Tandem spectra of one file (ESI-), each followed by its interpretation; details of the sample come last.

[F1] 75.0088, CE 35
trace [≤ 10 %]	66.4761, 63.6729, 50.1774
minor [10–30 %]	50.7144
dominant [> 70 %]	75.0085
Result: Composition C2H3O3-; not identified further. A better scan would help confirm this. Observed at 12.5 min.

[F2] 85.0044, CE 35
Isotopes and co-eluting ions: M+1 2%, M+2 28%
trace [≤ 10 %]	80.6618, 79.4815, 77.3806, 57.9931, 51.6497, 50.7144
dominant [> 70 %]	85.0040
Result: Composition C2HN2O2-; not identified further. A better scan would help confirm this. Observed at 12.5 min.

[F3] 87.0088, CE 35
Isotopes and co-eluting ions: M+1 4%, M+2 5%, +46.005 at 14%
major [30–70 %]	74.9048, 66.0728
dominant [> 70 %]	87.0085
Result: Composition C3H3O3-; not identified further. A better scan would help confirm this. Observed at 12.2 min.

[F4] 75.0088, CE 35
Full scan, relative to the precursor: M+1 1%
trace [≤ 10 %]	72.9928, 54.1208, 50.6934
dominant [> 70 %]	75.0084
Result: Composition C2H3O3-; not identified further. A better scan would help confirm this. Observed at 12.3 min.

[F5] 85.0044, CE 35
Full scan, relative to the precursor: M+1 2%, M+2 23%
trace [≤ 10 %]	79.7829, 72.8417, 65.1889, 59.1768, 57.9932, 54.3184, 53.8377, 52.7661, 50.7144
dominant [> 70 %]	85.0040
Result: Composition C2HN2O2-; not identified further. A better scan would help confirm this. Observed at 12.7 min.

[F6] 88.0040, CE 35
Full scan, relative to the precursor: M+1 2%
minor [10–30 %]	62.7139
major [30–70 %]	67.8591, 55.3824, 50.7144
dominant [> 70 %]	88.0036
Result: Tentative composition C2H2NO3-. A better scan would help confirm this. Much of the strong signal is not assigned to this ion. Observed at 12.6 min.

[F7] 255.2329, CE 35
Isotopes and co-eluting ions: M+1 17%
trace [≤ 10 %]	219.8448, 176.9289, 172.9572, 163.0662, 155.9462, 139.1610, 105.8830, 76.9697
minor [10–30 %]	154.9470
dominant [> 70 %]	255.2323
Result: Composition C16H31O2-; not identified further. Observed at 12.3 min.

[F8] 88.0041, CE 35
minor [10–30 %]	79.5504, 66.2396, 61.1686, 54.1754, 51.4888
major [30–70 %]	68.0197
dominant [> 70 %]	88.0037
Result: Composition C2H2NO3-; not identified further. A better scan would help confirm this. Much of the strong signal is not assigned to this ion. Observed at 12.2 min.

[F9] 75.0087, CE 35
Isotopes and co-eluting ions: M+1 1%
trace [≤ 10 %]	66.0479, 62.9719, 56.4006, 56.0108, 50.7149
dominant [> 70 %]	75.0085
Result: Tentative composition C2H3O3-. Observed at 12.4 min.

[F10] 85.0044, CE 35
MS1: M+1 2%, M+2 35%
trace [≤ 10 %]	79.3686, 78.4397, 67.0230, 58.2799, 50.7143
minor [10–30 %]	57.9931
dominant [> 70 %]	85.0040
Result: C2HN2O2-; most likely C2H2N2O2 as [M-H]-. No structure assigned. Observed at 12.3 min.

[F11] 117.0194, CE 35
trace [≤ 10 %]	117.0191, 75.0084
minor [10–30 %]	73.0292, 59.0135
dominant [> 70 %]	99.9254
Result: C4H5O4-; most likely C4H6O4 as [M-H]-. No structure assigned. The spectrum may be mixed. Observed at 12.2 min.

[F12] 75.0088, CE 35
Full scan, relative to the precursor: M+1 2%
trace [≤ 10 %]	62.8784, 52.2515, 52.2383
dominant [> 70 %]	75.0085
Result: Composition C2H3O3-; not identified further. A better scan would help confirm this. Observed at 12.6 min.

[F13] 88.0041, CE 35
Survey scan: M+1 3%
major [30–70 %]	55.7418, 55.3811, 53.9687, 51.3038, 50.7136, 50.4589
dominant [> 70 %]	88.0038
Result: Tentative composition C2H2NO3-. A better scan would help confirm this. Much of the strong signal is not assigned to this ion. Observed at 12.5 min.

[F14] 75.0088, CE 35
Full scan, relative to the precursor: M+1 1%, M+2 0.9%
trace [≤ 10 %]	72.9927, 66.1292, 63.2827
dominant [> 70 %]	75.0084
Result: Composition C2H3O3-; not identified further. A better scan would help confirm this. Observed at 12.1 min.

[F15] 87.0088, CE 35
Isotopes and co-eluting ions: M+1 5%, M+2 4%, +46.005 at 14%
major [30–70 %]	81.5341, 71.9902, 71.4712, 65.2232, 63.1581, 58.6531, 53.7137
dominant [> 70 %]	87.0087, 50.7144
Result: Composition C3H3O3-; not identified further. A better scan would help confirm this. Much of the strong signal is not assigned to this ion. Observed at 12.2 min.

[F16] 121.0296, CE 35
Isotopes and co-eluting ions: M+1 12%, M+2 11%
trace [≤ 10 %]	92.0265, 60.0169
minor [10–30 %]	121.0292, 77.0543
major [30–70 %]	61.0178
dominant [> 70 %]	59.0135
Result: C7H5O2-; most likely C7H6O2 as [M-H]-. No structure assigned. Observed at 12.2 min.

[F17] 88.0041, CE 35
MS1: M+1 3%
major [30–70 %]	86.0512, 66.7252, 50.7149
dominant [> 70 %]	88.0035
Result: Composition C2H2NO3-; not identified further. A better scan would help confirm this. Observed at 12.2 min.

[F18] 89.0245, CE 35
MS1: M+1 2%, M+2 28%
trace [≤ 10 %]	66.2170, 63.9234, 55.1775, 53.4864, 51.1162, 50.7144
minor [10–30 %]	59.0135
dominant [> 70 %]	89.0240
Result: Composition C3H5O3-; not identified further. A better scan would help confirm this. Observed at 12.4 min.

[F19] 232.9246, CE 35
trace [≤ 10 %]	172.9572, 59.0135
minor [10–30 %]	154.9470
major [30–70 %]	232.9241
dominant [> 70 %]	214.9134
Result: Reads as inorganic or metal-containing ion. Observed at 12.6 min.

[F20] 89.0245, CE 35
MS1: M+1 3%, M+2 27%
trace [≤ 10 %]	63.9468, 57.8818, 50.7143
minor [10–30 %]	59.0136 [C2H3O2- (CH2O lost)]
dominant [> 70 %]	89.0242 [C3H5O3- precursor]
Result: C3H5O3-; most likely C3H6O3 as [M-H]-. No structure assigned. A better scan would help confirm this. Observed at 12.3 min.
Ranked candidates for C3H6O3 [M-H]-: 32% Dihydroxyacetone, O=C(CO)CO | 10% cyclopropane-1,1,2-triol, OC1CC1(O)O | 9% 3-(hydroxymethyl)oxiran-2-ol, OCC1OC1O | 49% something else

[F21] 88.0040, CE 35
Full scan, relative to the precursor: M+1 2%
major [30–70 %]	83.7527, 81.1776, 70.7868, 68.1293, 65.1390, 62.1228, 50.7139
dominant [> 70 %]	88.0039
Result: Composition C2H2NO3-; not identified further. A better scan would help confirm this. Much of the strong signal is not assigned to this ion. Observed at 12.3 min.

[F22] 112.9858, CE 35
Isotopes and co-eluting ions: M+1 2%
dominant [> 70 %]	68.9954 [CF3- (CO2 lost)]
Result: Likely Trifluoroacetic acid, O=C(O)C(F)(F)F (C2HF3O2, [M-H]-). A better scan would help confirm this. Observed at 12.1 min.
Ranked candidates for C2HF3O2 [M-H]-: 77% Trifluoroacetic acid, O=C(O)C(F)(F)F | 23% something else

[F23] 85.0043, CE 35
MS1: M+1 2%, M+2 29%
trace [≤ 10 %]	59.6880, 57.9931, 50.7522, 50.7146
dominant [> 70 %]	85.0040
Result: Composition C2HN2O2-; not identified further. A better scan would help confirm this. Observed at 12.3 min.

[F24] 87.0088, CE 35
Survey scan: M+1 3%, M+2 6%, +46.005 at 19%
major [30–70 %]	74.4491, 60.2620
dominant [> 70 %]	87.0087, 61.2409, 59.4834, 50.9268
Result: Composition C3H3O3-; not identified further. A better scan would help confirm this. Much of the strong signal is not assigned to this ion. Observed at 12.4 min.

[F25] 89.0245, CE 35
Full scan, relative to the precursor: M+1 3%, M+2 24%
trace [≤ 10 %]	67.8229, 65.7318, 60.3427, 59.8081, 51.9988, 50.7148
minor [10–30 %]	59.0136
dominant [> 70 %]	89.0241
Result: Composition C3H5O3-; not identified further. A better scan would help confirm this. Observed at 12.6 min.

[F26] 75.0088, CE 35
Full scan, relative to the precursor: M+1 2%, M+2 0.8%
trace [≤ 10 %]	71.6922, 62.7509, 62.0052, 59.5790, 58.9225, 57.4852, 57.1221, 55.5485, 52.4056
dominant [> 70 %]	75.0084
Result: Composition C2H3O3-; not identified further. Observed at 12.2 min.

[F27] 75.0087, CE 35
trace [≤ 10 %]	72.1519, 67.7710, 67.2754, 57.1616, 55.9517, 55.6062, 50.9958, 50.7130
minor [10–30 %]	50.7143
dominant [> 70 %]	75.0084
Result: Composition C2H3O3-; not identified further. A better scan would help confirm this. Observed at 12.5 min.

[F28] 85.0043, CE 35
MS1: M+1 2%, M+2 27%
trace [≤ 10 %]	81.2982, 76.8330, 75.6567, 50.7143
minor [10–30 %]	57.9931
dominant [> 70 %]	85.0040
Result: Composition C2HN2O2-; not identified further. A better scan would help confirm this. Observed at 12.4 min.

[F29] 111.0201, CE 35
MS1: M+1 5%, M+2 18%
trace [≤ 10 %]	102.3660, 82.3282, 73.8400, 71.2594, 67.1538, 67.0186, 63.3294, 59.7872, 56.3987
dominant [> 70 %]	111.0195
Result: Composition C4H3N2O2-; not identified further. A better scan would help confirm this. Observed at 12.3 min.

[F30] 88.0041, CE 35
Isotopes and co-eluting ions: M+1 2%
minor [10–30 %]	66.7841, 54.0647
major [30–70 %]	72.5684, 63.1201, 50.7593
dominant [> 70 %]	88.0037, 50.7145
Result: Composition C2H2NO3-; not identified further. A better scan would help confirm this. Much of the strong signal is not assigned to this ion. Observed at 12.7 min.

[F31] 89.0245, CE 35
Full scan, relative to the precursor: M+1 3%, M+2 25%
trace [≤ 10 %]	71.0138 [C3H3O2- (H2O lost)], 58.9404
minor [10–30 %]	59.0135 [C2H3O2- (CH2O lost)]
dominant [> 70 %]	89.0241 [C3H5O3- precursor]
Result: C3H5O3-; most likely C3H6O3 as [M-H]-. No structure assigned. Observed at 12.2 min.
Ranked candidates for C3H6O3 [M-H]-: 26% 2-methyloxirane-2,3-diol, CC1(O)OC1O | 11% Dihydroxyacetone, O=C(CO)CO | 10% cyclopropane-1,1,2-triol, OC1CC1(O)O | 4% 2-(hydroxymethyl)oxiran-2-ol, OCC1(O)CO1 | 49% something else

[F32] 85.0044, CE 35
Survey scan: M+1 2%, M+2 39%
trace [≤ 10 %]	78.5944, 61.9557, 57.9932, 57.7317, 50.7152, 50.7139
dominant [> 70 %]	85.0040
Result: Composition C2HN2O2-; not identified further. A better scan would help confirm this. Observed at 12.2 min.

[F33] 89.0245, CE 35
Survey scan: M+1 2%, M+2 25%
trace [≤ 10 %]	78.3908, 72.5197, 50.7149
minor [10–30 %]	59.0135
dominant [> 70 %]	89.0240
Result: Composition C3H5O3-; not identified further. A better scan would help confirm this. Observed at 12.5 min.

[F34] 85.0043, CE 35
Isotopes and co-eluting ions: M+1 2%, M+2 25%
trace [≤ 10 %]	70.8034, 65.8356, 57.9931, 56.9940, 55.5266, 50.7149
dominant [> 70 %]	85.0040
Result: C2HN2O2-; most likely C2H2N2O2 as [M-H]-. No structure assigned. Observed at 12.6 min.

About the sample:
Source: Homo sapiens
Acquired on: Thermo Orbitrap Fusion Lumos Tribrid
Preparation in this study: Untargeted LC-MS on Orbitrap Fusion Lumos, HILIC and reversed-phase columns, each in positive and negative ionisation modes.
Material: pre-infusion CD19 CAR-T cells
Clinical group: leukemia
Method: HILIC negative mode
Sample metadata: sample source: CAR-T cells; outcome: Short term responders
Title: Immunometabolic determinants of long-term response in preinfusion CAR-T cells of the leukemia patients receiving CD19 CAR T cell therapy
